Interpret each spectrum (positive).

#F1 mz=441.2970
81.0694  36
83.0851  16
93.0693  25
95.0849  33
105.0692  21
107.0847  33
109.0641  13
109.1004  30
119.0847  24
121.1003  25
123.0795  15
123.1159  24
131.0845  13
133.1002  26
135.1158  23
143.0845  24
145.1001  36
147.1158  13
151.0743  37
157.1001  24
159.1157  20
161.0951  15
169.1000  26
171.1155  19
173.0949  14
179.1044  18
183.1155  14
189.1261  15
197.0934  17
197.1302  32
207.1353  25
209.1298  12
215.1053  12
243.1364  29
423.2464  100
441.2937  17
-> Best ion formula, uncertain: C28H41O4+. Confidence 0.79. tR 9.1 min.
Peaks: 81.0694 C6H9+ | 83.0851 C6H11+ | 93.0693 C7H9+ | 95.0849 C7H11+ | 105.0692 C8H9+ | 107.0847 C8H11+ | 109.0641 C7H9O+ | 109.1004 C8H13+ | 119.0847 C9H11+ | 121.1003 C9H13+ | 123.0795 C8H11O+ | 123.1159 C9H15+ | 131.0845 C10H11+ | 133.1002 C10H13+ | 135.1158 C10H15+ | 143.0845 C11H11+ | 145.1001 C11H13+ | 147.1158 C11H15+ | 151.0743 C9H11O2+ | 157.1001 C12H13+ | 159.1157 C12H15+ | 161.0951 C11H13O+ | 169.1000 C13H13+ | 171.1155 C13H15+ | 173.0949 C12H13O+ | 183.1155 C14H15+ | 189.1261 C13H17O+ | 197.1302 C15H17+ | 215.1053 C14H15O2+ | 243.1364 C16H19O2+ (C12H22O2 lost) | 441.2937 C28H41O4+ precursor

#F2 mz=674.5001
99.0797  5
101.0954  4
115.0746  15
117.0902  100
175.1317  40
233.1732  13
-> [M+NH4]+ of C33H68O12, probably PPG (11), CC(O)COC(C)COC(C)COC(C)COC(C)COC(C)COC(C)COC(C)COC(C)COC(C)COC(C)CO. Confidence 0.71. tR 9.3 min.
Candidates for C33H68O12 [M+NH4]+, with the chance of each: 71% PPG (11), CC(O)COC(C)COC(C)COC(C)COC(C)COC(C)COC(C)COC(C)COC(C)COC(C)COC(C)CO | 29% none of these
Peaks: 99.0797 C6H11O+ | 101.0954 C6H13O+ | 115.0746 C6H11O2+ | 117.0902 C6H13O2+ | 175.1317 C9H19O3+ | 233.1732 C12H25O4+

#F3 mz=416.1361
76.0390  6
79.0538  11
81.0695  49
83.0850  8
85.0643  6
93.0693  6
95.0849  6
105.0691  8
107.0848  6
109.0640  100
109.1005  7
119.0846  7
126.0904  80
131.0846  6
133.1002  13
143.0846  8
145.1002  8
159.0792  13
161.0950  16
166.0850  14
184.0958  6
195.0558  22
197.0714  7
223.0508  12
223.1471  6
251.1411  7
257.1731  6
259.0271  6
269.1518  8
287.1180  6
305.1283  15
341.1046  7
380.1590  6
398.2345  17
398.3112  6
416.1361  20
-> Best ion formula, uncertain: C20H28Cl2NO4+. Confidence 0.62. tR 8.9 min.
Peaks: 76.0390 C2H6NO2+ | 79.0538 C6H7+ | 81.0695 C6H9+ | 83.0850 C6H11+ | 85.0643 C5H9O+ | 93.0693 C7H9+ | 95.0849 C7H11+ | 105.0691 C8H9+ | 107.0848 C8H11+ | 109.0640 C7H9O+ | 109.1005 C8H13+ | 119.0846 C9H11+ | 126.0904 C7H12NO+ | 131.0846 C10H11+ | 133.1002 C10H13+ | 143.0846 C11H11+ | 145.1002 C11H13+ | 159.0792 C11H11O+ | 161.0950 C11H13O+ | 166.0850 C9H12NO2+ | 184.0958 C9H14NO3+ | 195.0558 C11H12ClO+ | 197.0714 C11H14ClO+ | 223.0508 C12H12ClO2+ (C8H16ClNO2 lost) | 223.1471 C17H19+ (C3H9Cl2NO4 lost) | 251.1411 C18H19O+ (C2H9Cl2NO3 lost) | 257.1731 C14H25O4+ (C6H3Cl2N lost) | 259.0271 C12H13Cl2O2+ (C8H15NO2 lost) | 269.1518 C18H21O2+ (C2H7Cl2NO2 lost) | 287.1180 C18H20ClO+ (C2H8ClNO3 lost) | 305.1283 C18H22ClO2+ (C2H6ClNO2 lost) | 341.1046 C18H23Cl2O2+ (C2H5NO2 lost) | 380.1590 C20H27ClNO4+ (HCl lost) | 416.1361 C20H28Cl2NO4+ precursor

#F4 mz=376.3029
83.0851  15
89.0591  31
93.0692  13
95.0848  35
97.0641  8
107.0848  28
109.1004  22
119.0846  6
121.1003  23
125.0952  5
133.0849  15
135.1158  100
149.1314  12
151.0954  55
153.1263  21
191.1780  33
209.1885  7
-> Likely formula C20H38O5 ([M+NH4]+, ion C20H42NO5+). Confidence 0.89. tR 9.4 min.
Peaks: 83.0851 C6H11+ | 93.0692 C7H9+ | 95.0848 C7H11+ | 97.0641 C6H9O+ | 107.0848 C8H11+ | 109.1004 C8H13+ | 119.0846 C9H11+ | 121.1003 C9H13+ | 125.0952 C8H13O+ | 135.1158 C10H15+ | 149.1314 C11H17+ | 151.0954 C6H15O4+ | 153.1263 C10H17O+ | 191.1780 C14H23+ (C6H19NO5 lost)

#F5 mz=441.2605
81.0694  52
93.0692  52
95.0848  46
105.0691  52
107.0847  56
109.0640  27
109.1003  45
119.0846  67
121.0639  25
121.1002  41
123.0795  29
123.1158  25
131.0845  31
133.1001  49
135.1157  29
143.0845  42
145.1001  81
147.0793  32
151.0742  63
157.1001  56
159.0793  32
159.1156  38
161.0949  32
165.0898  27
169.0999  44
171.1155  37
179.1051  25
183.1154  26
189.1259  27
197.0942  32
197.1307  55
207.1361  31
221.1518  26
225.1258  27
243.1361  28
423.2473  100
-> Composition C27H37O5+; not identified further. Confidence 1.00. tR 9.3 min.
Peaks: 81.0694 C6H9+ | 93.0692 C7H9+ | 95.0848 C7H11+ | 105.0691 C8H9+ | 107.0847 C8H11+ | 109.0640 C7H9O+ | 109.1003 C8H13+ | 119.0846 C9H11+ | 121.0639 C8H9O+ | 121.1002 C9H13+ | 123.0795 C8H11O+ | 123.1158 C9H15+ | 131.0845 C10H11+ | 133.1001 C10H13+ | 135.1157 C10H15+ | 143.0845 C11H11+ | 145.1001 C11H13+ | 147.0793 C10H11O+ | 151.0742 C9H11O2+ | 157.1001 C12H13+ | 159.0793 C11H11O+ | 159.1156 C12H15+ | 161.0949 C11H13O+ | 165.0898 C10H13O2+ | 169.0999 C13H13+ | 171.1155 C13H15+ | 179.1051 C11H15O2+ | 183.1154 C14H15+ | 189.1259 C13H17O+ | 197.0942 C14H13O+ | 197.1307 C15H17+ | 207.1361 C13H19O2+ | 221.1518 C14H21O2+ | 225.1258 C16H17O+ | 243.1361 C16H19O2+ (C11H18O3 lost)

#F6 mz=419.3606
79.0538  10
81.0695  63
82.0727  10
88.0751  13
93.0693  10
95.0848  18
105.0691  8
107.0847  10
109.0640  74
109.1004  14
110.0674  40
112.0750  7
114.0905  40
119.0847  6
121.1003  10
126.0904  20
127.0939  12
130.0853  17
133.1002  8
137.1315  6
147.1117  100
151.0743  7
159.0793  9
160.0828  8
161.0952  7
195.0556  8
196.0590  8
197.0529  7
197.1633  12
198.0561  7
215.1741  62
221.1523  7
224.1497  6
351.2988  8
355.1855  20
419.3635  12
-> Likely formula C26H46N2O2 ([M+H]+, ion C26H47N2O2+). Confidence 0.81. tR 8.6 min.
Peaks: 79.0538 C6H7+ | 81.0695 C6H9+ | 88.0751 C4H10NO+ | 93.0693 C7H9+ | 95.0848 C7H11+ | 105.0691 C8H9+ | 107.0847 C8H11+ | 109.0640 C7H9O+ | 109.1004 C8H13+ | 112.0750 C6H10NO+ | 114.0905 C6H12NO+ | 119.0847 C9H11+ | 121.1003 C9H13+ | 126.0904 C7H12NO+ | 130.0853 C6H12NO2+ | 133.1002 C10H13+ | 137.1315 C10H17+ | 147.1117 C6H15N2O2+ | 151.0743 C9H11O2+ | 159.0793 C11H11O+ | 161.0952 C11H13O+ | 197.1633 C11H21N2O+ | 215.1741 C11H23N2O2+ | 221.1523 C14H21O2+ (C12H26N2 lost) | 351.2988 C21H39N2O2+ (C5H8 lost) | 419.3635 C26H47N2O2+ precursor

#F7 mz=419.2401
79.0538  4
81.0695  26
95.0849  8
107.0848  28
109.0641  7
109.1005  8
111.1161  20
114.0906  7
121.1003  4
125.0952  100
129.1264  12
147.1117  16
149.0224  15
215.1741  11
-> Best ion formula, uncertain: C24H35O6+. Confidence 0.85. tR 9.0 min.
Peaks: 79.0538 C6H7+ | 81.0695 C6H9+ | 95.0849 C7H11+ | 107.0848 C8H11+ | 109.0641 C7H9O+ | 109.1005 C8H13+ | 111.1161 C8H15+ | 121.1003 C9H13+ | 125.0952 C8H13O+ | 129.1264 C8H17O+ | 149.0224 C8H5O3+

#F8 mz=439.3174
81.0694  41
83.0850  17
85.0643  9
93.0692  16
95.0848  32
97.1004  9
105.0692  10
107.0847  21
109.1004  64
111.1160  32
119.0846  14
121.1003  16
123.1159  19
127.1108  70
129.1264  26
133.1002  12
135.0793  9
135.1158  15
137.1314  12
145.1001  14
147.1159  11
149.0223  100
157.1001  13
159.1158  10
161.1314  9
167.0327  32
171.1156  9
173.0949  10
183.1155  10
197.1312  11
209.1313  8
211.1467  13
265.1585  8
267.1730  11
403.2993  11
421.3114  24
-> Best ion formula, uncertain: C29H43O3+. Confidence 0.82. tR 9.0 min.
Peaks: 81.0694 C6H9+ | 83.0850 C6H11+ | 85.0643 C5H9O+ | 93.0692 C7H9+ | 95.0848 C7H11+ | 97.1004 C7H13+ | 105.0692 C8H9+ | 107.0847 C8H11+ | 109.1004 C8H13+ | 111.1160 C8H15+ | 119.0846 C9H11+ | 121.1003 C9H13+ | 123.1159 C9H15+ | 127.1108 C8H15O+ | 129.1264 C8H17O+ | 133.1002 C10H13+ | 135.0793 C9H11O+ | 135.1158 C10H15+ | 137.1314 C10H17+ | 145.1001 C11H13+ | 147.1159 C11H15+ | 149.0223 C8H5O3+ | 157.1001 C12H13+ | 159.1158 C12H15+ | 161.1314 C12H17+ | 171.1156 C13H15+ | 173.0949 C12H13O+ | 183.1155 C14H15+ | 197.1312 C15H17+ | 209.1313 C16H17+ | 211.1467 C16H19+ | 267.1730 C19H23O+ (C10H20O2 lost)

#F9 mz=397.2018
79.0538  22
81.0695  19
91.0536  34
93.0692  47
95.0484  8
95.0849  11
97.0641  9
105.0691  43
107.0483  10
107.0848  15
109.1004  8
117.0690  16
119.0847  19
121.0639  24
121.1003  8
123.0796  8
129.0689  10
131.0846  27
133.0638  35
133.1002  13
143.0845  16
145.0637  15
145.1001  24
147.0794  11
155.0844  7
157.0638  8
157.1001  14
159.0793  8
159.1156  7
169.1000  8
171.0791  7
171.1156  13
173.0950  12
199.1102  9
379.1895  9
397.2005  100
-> Formula candidates: C21H33O5S+ (score 0.89, explains 100%). Top candidate: [M+H]+ of C21H32O5S. Under C21H33O5S+: peaks explained: 199.1102 C14H15O+, 173.0950 C12H13O+, 171.1156 C13H15+, 171.0791 C12H11O+, 169.1000 C13H13+, 159.1156 C12H15+, 159.0793 C11H11O+, 157.1001 C12H13+, 157.0638 C11H9O+, 155.0844 C12H11+, 147.0794 C10H11O+, 145.1001 C11H13+, 145.0637 C10H9O+, 143.0845 C11H11+, 133.1002 C10H13+, 133.0638 C9H9O+, 131.0846 C10H11+, 129.0689 C10H9+, 123.0796 C8H11O+, 121.1003 C9H13+, 121.0639 C8H9O+, 119.0847 C9H11+, 117.0690 C9H9+, 109.1004 C8H13+, 107.0848 C8H11+, 107.0483 C7H7O+, 105.0691 C8H9+, 97.0641 C6H9O+, 95.0849 C7H11+, 95.0484 C6H7O+, 93.0692 C7H9+, 91.0536 C7H7+, 81.0695 C6H9+, 79.0538 C6H7+. tR 8.7 min.

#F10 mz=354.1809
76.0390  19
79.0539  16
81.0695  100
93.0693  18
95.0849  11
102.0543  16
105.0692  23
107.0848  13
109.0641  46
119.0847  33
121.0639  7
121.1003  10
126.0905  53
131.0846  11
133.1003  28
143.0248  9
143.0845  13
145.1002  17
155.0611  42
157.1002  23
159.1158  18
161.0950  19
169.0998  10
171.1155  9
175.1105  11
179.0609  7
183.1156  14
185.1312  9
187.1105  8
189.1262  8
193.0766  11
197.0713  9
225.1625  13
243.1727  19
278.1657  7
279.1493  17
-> Best ion formula, uncertain: C19H29ClNO3+. Confidence 0.59. tR 8.6 min.
Peaks: 76.0390 C2H6NO2+ | 79.0539 C6H7+ | 81.0695 C6H9+ | 93.0693 C7H9+ | 95.0849 C7H11+ | 102.0543 C4H8NO2+ | 105.0692 C8H9+ | 107.0848 C8H11+ | 109.0641 C7H9O+ | 119.0847 C9H11+ | 121.0639 C8H9O+ | 121.1003 C9H13+ | 126.0905 C7H12NO+ | 131.0846 C10H11+ | 133.1003 C10H13+ | 143.0248 C7H8ClO+ | 143.0845 C11H11+ | 145.1002 C11H13+ | 155.0611 C9H12Cl+ (C10H17NO3 lost) | 157.1002 C12H13+ (C7H16ClNO3 lost) | 159.1158 C12H15+ (C7H14ClNO3 lost) | 161.0950 C11H13O+ (C8H16ClNO2 lost) | 169.0998 C13H13+ (C6H16ClNO3 lost) | 171.1155 C13H15+ (C6H14ClNO3 lost) | 175.1105 C12H15O+ (C7H14ClNO2 lost) | 179.0609 C11H12Cl+ (C8H17NO3 lost) | 183.1156 C14H15+ (C5H14ClNO3 lost) | 185.1312 C14H17+ (C5H12ClNO3 lost) | 187.1105 C13H15O+ (C6H14ClNO2 lost) | 189.1262 C13H17O+ (C6H12ClNO2 lost) | 193.0766 C12H14Cl+ (C7H15NO3 lost) | 197.0713 C11H14ClO+ (C8H15NO2 lost) | 225.1625 C17H21+ (C2H8ClNO3 lost) | 243.1727 C17H23O+ (C2H6ClNO2 lost) | 278.1657 C17H25ClN+ (C2H4O3 lost) | 279.1493 C17H24ClO+ (C2H5NO2 lost)

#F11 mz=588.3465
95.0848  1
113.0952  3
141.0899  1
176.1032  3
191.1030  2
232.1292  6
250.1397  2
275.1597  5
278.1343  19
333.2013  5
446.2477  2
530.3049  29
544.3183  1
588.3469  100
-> Likely formula C31H51NO8 ([M+Na]+, ion C31H51NNaO8+). Confidence 0.84. tR 9.3 min.
Candidates for C31H51NO8 [M+Na]+, with the chance of each: 7% CCNC(=O)OC1C=CC(C)C(C(C)=CC=CC(C)CC2OC2C(C)C(O)CC)OC(=O)CC(O)CCC1(C)O | 6% CCC(O)C(C)C1OC1CC(C)C=CC=C(C)C1OC(=O)CC(O)CCC(C)(O)C(OC(=O)N(C)C)C=CC1C | 4% CCC(O)C(C)C1OC1CC(C)(O)C=CC=C(C)C1C(C)C=CC(OC(C)=O)C(C)(O)CCC(O)CC(=O)N1C | 83% none of these
Peaks: 95.0848 C7H11+ | 113.0952 C7H13O+ | 141.0899 C8H13O2+ | 176.1032 C9H15NNaO+ | 191.1030 C10H16NaO2+ | 232.1292 C12H19NNaO2+ | 250.1397 C12H21NNaO3+ | 275.1597 C15H24NaO3+ | 278.1343 C13H21NNaO4+ | 333.2013 C18H30NaO4+ | 446.2477 C23H37NNaO6+ (C8H14O2 lost) | 530.3049 C28H45NNaO7+ (C3H6O lost) | 588.3469 C31H51NNaO8+ precursor

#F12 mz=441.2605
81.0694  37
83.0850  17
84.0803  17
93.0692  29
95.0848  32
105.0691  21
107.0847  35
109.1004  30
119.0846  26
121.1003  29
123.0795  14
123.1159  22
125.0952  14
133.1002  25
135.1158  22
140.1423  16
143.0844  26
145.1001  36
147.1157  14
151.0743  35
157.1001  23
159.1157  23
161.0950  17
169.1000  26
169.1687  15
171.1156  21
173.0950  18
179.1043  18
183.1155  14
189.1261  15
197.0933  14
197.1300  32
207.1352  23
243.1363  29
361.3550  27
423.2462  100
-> Fragments with one fitting formula: 171.1156 C13H15+, 169.1687 C10H21N2+, 169.1000 C13H13+, 159.1157 C12H15+, 157.1001 C12H13+, 151.0743 C9H11O2+, 147.1157 C11H15+, 145.1001 C11H13+, 143.0844 C11H11+, 140.1423 C9H18N+, 135.1158 C10H15+, 133.1002 C10H13+, 125.0952 C8H13O+, 123.1159 C9H15+, 123.0795 C8H11O+, 121.1003 C9H13+, 119.0846 C9H11+, 109.1004 C8H13+, 107.0847 C8H11+, 105.0691 C8H9+, 95.0848 C7H11+, 93.0692 C7H9+, 84.0803 C5H10N+, 83.0850 C6H11+, 81.0694 C6H9+. Possible markers: 84.0803 (lysine or pipecolate immonium). tR 9.1 min.

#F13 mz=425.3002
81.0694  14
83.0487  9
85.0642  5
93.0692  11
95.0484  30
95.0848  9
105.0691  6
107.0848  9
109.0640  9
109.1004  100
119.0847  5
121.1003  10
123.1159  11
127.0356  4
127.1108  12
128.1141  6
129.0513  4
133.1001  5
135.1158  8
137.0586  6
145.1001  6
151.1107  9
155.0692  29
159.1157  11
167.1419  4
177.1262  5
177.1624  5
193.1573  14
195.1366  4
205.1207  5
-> Formula candidates: C21H46O6P+ (score 0.84, explains 97%); C26H42NaO3+ (score 0.11, explains 97%). Top candidate: [M+H]+ of C21H45O6P. Under C21H46O6P+: fragments: 205.1207 C13H17O2+, 195.1366 C12H19O2+, 193.1573 C13H21O+, 177.1624 C13H21+, 177.1262 C12H17O+, 167.1419 C11H19O+, 159.1157 C12H15+, 155.0692 C8H11O3+, 151.1107 C10H15O+, 145.1001 C11H13+, 137.0586 C8H9O2+, 135.1158 C10H15+, 133.1001 C10H13+, 127.1108 C8H15O+, 123.1159 C9H15+, 121.1003 C9H13+, 119.0847 C9H11+, 109.1004 C8H13+, 109.0640 C7H9O+, 107.0848 C8H11+, 105.0691 C8H9+, 95.0848 C7H11+, 95.0484 C6H7O+, 93.0692 C7H9+, 85.0642 C5H9O+, 83.0487 C5H7O+, 81.0694 C6H9+. tR 9.4 min.

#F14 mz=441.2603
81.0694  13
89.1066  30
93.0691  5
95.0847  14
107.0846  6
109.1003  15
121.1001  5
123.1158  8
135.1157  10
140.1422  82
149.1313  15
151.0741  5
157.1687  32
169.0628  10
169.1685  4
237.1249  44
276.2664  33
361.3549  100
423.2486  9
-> Best ion formula, uncertain: C27H37O5+. Some main peaks are unassigned, so the spectrum may be mixed. tR 9.4 min.

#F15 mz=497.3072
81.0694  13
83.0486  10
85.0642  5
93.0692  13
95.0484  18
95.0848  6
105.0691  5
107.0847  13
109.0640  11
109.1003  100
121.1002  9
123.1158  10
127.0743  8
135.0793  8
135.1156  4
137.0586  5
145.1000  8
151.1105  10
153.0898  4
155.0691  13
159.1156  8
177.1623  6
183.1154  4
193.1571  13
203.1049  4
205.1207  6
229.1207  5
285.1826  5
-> Likely formula C27H44O8 ([M+H]+, ion C27H45O8+). Confidence 0.85. tR 9.4 min.
Peaks: 81.0694 C6H9+ | 83.0486 C5H7O+ | 85.0642 C5H9O+ | 93.0692 C7H9+ | 95.0484 C6H7O+ | 95.0848 C7H11+ | 105.0691 C8H9+ | 107.0847 C8H11+ | 109.0640 C7H9O+ | 109.1003 C8H13+ | 121.1002 C9H13+ | 123.1158 C9H15+ | 127.0743 C7H11O2+ | 135.0793 C9H11O+ | 135.1156 C10H15+ | 137.0586 C8H9O2+ | 145.1000 C11H13+ | 151.1105 C10H15O+ | 153.0898 C9H13O2+ | 155.0691 C8H11O3+ | 159.1156 C12H15+ | 177.1623 C13H21+ | 183.1154 C14H15+ | 193.1571 C13H21O+ | 203.1049 C13H15O2+ | 205.1207 C13H17O2+ | 229.1207 C15H17O2+

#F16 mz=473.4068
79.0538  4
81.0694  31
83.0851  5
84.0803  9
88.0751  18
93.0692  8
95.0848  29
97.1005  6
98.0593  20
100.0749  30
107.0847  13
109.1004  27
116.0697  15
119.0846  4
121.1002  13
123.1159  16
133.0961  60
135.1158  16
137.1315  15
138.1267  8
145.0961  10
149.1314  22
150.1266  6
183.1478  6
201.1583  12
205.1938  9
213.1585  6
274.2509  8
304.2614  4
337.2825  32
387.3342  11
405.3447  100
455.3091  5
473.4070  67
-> Likely formula C30H52N2O2 ([M+H]+, ion C30H53N2O2+). Confidence 0.71. tR 9.4 min.
Peaks: 79.0538 C6H7+ | 81.0694 C6H9+ | 83.0851 C6H11+ | 84.0803 C5H10N+ | 88.0751 C4H10NO+ | 93.0692 C7H9+ | 95.0848 C7H11+ | 97.1005 C7H13+ | 98.0593 C5H8NO+ | 100.0749 C5H10NO+ | 107.0847 C8H11+ | 109.1004 C8H13+ | 116.0697 C5H10NO2+ | 119.0846 C9H11+ | 121.1002 C9H13+ | 123.1159 C9H15+ | 133.0961 C5H13N2O2+ | 135.1158 C10H15+ | 137.1315 C10H17+ | 138.1267 C9H16N+ | 145.0961 C6H13N2O2+ | 149.1314 C11H17+ | 150.1266 C10H16N+ | 183.1478 C10H19N2O+ | 201.1583 C10H21N2O2+ | 205.1938 C15H25+ | 213.1585 C11H21N2O2+ | 274.2509 C19H32N+ (C11H21NO2 lost) | 304.2614 C20H34NO+ (C10H19NO lost) | 337.2825 C20H37N2O2+ (C10H16 lost) | 387.3342 C25H43N2O+ (C5H10O lost) | 405.3447 C25H45N2O2+ (C5H8 lost) | 473.4070 C30H53N2O2+ precursor

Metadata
Source given for the study: environmental samples
MS platform: Q Exactive
Preparation in this study: PPL solid-phase extraction of seawater and aerosol samples, methanol elution, LC-MS on Q Exactive.
Sample metadata: extract: PPL solid-phase extraction, methanol elution; time: bloom 1
Study: IIN - MART2018 Sea Spray Aerosol
Repository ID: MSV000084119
